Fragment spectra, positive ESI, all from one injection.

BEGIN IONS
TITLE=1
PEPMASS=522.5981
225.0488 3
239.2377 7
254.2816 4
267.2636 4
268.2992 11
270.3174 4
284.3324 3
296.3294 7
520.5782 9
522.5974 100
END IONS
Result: Tentative composition C36H76N+. It comes off at 10.9 min.

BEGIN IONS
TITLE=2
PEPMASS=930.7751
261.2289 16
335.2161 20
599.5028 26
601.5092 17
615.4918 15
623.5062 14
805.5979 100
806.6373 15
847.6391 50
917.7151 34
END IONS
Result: Tentative composition C57H104NO8+. Much of the strong signal is not assigned to this ion. It comes off at 11.5 min.

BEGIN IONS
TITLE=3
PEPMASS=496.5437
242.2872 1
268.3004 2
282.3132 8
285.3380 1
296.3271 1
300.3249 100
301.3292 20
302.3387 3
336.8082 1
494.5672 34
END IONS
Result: Tentative composition C33H70NO+. A better scan would help confirm this. It comes off at 11.2 min.

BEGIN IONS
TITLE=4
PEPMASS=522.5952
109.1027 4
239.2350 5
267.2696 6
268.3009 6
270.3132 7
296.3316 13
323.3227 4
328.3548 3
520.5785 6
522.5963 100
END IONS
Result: Tentative composition C36H76N+. It comes off at 10.9 min.

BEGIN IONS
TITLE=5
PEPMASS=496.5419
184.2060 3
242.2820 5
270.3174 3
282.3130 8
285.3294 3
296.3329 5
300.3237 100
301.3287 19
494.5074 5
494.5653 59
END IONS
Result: Tentative composition C33H70NO+. A better scan would help confirm this. It comes off at 11.7 min.

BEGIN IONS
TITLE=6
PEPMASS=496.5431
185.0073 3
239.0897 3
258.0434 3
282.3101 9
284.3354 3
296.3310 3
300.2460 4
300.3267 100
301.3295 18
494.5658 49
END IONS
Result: The ion is C33H70NO+. A better scan would help confirm this. Estimated probability 0.92. It comes off at 11.7 min.
Peaks: 300.3267 = C19H42NO+ (loss of C14H28)

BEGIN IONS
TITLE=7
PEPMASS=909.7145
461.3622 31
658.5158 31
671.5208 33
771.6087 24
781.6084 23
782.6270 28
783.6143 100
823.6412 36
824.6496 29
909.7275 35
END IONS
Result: Tentative composition C55H98NaO8+. It comes off at 11.2 min.
Peaks: 909.7275 = C55H98NaO8+ precursor; 823.6412 = C50H88NaO7+ (loss of C5H10O); 771.6087 = C46H84NaO7+ (loss of C9H14O); 671.5208 = C40H72NaO6+

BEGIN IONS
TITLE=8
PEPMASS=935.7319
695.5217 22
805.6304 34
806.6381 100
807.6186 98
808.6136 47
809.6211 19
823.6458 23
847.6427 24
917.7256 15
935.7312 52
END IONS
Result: Tentative composition C57H100NaO8+. It comes off at 11.7 min.
Peaks: 935.7312 = C57H100NaO8+ precursor; 917.7256 = C57H98NaO7+ (loss of H2O); 847.6427 = C52H88NaO7+ (loss of C5H12O); 806.6381 = C50H87NaO6+•; 805.6304 = C50H86NaO6+ (loss of C7H14O2); 695.5217 = C42H72NaO6+

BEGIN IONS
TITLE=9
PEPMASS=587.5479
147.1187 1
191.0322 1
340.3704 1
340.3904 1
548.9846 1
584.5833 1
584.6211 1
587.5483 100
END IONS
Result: The ion is C36H72N2NaO2+. This ion alone may not settle the call. It comes off at 11.4 min.

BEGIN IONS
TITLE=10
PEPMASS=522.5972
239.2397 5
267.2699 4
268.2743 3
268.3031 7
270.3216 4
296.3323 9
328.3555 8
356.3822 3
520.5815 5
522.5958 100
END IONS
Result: Tentative composition C36H76N+. It comes off at 11.4 min.

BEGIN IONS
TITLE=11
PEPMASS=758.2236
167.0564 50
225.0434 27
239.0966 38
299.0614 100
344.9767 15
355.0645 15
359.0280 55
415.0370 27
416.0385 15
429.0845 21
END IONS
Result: Reads as siloxane background ion. Estimated probability 0.95. It comes off at 11.5 min.

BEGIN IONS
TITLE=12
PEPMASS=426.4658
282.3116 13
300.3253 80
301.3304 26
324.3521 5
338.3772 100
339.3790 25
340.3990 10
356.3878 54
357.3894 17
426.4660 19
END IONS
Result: Tentative composition C28H60NO+. A better scan would help confirm this. Estimated probability 0.82. It comes off at 11.5 min.
Peaks: 426.4660 = C28H60NO+ precursor; 356.3878 = C23H50NO+ (loss of C5H10); 338.3772 = C23H48N+ (loss of C5H12O); 300.3253 = C19H42NO+ (loss of C9H18)

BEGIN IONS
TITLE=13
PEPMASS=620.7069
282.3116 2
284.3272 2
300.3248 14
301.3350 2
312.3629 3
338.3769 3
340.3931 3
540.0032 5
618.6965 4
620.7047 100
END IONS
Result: Reads as inorganic or metal-containing ion. A better scan would help confirm this. Estimated probability 0.68. It comes off at 11.6 min.

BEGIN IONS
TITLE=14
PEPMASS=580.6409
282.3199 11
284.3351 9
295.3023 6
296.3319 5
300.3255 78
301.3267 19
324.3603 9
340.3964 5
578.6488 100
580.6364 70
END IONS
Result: Tentative composition C39H82NO+. A better scan would help confirm this. It comes off at 11.5 min.

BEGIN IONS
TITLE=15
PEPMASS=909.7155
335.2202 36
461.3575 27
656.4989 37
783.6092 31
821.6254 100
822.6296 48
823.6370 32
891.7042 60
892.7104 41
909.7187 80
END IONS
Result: Tentative composition C55H98NaO8+. It comes off at 11.3 min.
Peaks: 909.7187 = C55H98NaO8+ precursor; 892.7104 = C55H97NaO7+•; 891.7042 = C55H96NaO7+ (loss of H2O); 821.6254 = C50H86NaO7+ (loss of C5H12O); 783.6092 = C47H84NaO7+ (loss of C8H14O); 335.2202 = C18H32NaO4+

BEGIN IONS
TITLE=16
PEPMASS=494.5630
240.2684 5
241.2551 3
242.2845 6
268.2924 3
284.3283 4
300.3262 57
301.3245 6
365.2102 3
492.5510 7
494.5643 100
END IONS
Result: Tentative composition C34H72N+. A better scan would help confirm this. It comes off at 11.8 min.

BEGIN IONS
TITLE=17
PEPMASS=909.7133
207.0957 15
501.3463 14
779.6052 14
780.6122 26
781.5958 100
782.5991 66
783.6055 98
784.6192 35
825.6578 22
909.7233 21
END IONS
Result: Tentative composition C55H98NaO8+. A better scan would help confirm this. It comes off at 11.8 min.

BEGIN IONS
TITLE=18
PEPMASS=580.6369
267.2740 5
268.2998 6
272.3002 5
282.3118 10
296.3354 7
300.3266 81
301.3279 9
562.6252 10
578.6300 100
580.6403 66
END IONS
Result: Tentative composition C39H82NO+. A better scan would help confirm this. It comes off at 10.8 min.

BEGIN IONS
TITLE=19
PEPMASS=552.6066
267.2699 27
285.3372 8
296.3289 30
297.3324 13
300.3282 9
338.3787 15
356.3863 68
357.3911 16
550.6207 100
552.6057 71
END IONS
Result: Tentative composition C37H78NO+. It comes off at 11.3 min.

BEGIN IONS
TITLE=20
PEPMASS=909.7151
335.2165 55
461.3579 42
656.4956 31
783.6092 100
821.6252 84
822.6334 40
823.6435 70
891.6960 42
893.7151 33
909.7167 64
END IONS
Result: Tentative composition C55H98NaO8+. It comes off at 11.3 min.
Peaks: 909.7167 = C55H98NaO8+ precursor; 822.6334 = C50H87NaO7+•; 821.6252 = C50H86NaO7+ (loss of C5H12O); 783.6092 = C47H84NaO7+ (loss of C8H14O)

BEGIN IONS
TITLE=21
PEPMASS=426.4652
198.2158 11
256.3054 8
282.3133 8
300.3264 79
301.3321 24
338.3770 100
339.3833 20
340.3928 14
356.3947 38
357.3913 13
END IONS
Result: Tentative composition C28H60NO+. A better scan would help confirm this. Estimated probability 0.82. It comes off at 11.4 min.
Peaks: 340.3928 = C23H50N+ (loss of C5H10O); 338.3770 = C23H48N+ (loss of C5H12O); 300.3264 = C19H42NO+ (loss of C9H18)

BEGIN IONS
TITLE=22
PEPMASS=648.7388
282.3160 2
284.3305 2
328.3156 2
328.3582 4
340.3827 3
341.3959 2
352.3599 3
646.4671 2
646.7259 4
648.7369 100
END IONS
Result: Tentative composition C45H94N+. A better scan would help confirm this. It comes off at 11.8 min.

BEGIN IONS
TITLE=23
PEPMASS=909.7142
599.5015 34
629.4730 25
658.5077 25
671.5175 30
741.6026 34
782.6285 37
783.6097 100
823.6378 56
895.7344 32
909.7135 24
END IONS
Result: Tentative composition C55H98NaO8+. A better scan would help confirm this. It comes off at 11.2 min.

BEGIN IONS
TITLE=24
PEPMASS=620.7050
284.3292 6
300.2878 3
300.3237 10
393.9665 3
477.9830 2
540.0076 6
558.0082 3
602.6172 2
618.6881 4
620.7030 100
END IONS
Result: Reads as inorganic or metal-containing ion. A better scan would help confirm this. Estimated probability 0.78. It comes off at 11.0 min.

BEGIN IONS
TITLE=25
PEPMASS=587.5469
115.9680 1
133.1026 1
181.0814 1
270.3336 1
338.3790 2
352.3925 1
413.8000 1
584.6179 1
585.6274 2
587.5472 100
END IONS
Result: The ion is C36H72N2NaO2+. This ion alone may not settle the call. It comes off at 11.4 min.

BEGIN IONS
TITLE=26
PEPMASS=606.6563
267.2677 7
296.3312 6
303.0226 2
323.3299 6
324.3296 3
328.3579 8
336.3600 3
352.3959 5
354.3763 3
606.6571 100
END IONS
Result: Tentative formulas, best first: C41H84NO+ (49% of fragment height). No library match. It comes off at 11.4 min.

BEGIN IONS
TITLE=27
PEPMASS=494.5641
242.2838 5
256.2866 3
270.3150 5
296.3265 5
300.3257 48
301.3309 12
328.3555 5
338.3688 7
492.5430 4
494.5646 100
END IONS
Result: Tentative composition C34H72N+. A better scan would help confirm this. It comes off at 11.9 min.

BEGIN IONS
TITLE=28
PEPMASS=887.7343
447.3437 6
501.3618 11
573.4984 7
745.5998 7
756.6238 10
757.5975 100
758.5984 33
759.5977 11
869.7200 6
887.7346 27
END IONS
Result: Tentative composition C53H100NaO8+. Estimated probability 0.53. It comes off at 11.1 min.
Peaks: 887.7346 = C53H100NaO8+ precursor; 869.7200 = C53H98NaO7+ (loss of H2O); 757.5975 = C45H82NaO7+ (loss of C8H18O); 756.6238 = C46H85NaO6+•; 745.5998 = C44H82NaO7+ (loss of C9H18O); 447.3437 = C26H48NaO4+

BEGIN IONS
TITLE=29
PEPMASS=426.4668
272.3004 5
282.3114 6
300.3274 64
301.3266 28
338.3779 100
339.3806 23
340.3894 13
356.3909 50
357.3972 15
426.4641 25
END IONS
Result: Tentative composition C28H60NO+. A better scan would help confirm this. Estimated probability 0.82. It comes off at 11.5 min.
Peaks: 426.4641 = C28H60NO+ precursor; 356.3909 = C23H50NO+ (loss of C5H10); 338.3779 = C23H48N+ (loss of C5H12O); 300.3274 = C19H42NO+ (loss of C9H18)

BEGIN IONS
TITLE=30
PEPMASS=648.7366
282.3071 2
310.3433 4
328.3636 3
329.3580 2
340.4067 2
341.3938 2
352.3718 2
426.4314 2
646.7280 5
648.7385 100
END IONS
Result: Tentative composition C45H94N+. A better scan would help confirm this. It comes off at 11.3 min.

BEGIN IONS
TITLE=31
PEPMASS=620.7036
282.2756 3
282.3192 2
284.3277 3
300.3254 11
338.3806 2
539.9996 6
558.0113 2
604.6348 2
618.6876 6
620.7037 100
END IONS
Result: Reads as inorganic or metal-containing ion. A better scan would help confirm this. Estimated probability 0.77. It comes off at 11.0 min.

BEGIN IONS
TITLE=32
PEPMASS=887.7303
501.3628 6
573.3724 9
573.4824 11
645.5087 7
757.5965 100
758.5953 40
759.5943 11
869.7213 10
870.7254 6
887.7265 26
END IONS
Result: Tentative composition C53H100NaO8+. Estimated probability 0.53. It comes off at 11.1 min.
Peaks: 887.7265 = C53H100NaO8+ precursor; 869.7213 = C53H98NaO7+ (loss of H2O); 757.5965 = C45H82NaO7+ (loss of C8H18O); 645.5087 = C38H70NaO6+

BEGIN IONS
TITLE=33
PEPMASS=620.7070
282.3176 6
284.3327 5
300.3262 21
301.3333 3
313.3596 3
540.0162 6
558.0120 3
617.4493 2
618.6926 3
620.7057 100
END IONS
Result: Reads as inorganic or metal-containing ion. A better scan would help confirm this. Estimated probability 0.66. It comes off at 11.5 min.

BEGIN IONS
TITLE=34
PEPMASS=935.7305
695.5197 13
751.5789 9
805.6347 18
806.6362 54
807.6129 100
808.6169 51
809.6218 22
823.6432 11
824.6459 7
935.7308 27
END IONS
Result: Tentative composition C57H100NaO8+. It comes off at 11.8 min.
Peaks: 935.7308 = C57H100NaO8+ precursor; 808.6169 = C49H85NaO7+•; 807.6129 = C49H84NaO7+ (loss of C8H16O); 805.6347 = C50H86NaO6+ (loss of C7H14O2); 695.5197 = C42H72NaO6+

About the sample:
Instrument: maXis
Run type: blank
Method: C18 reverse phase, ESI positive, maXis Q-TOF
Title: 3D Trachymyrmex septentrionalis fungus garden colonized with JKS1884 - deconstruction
